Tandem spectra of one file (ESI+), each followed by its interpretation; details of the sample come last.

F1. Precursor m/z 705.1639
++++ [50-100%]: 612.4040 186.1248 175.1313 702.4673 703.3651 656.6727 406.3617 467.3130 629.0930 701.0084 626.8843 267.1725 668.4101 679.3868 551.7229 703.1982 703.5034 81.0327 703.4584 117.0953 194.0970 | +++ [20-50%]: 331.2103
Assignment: Ion formula probably C30H34NaO18+. Some main peaks are unassigned, so the spectrum may be mixed. Eluted at 9.9 min.

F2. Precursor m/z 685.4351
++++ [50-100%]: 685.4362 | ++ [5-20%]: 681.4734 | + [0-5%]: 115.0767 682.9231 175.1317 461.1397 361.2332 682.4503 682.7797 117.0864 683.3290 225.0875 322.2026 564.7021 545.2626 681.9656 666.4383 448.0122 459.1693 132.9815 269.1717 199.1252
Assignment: Composition C42H63NaO4P+; not identified further. This ion alone may not settle the call. Eluted at 10.0 min.

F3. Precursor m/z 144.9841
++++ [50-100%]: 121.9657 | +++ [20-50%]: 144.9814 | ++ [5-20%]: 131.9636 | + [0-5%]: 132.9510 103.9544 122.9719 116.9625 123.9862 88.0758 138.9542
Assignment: Reads as inorganic or metal-containing ion. Eluted at 10.0 min.
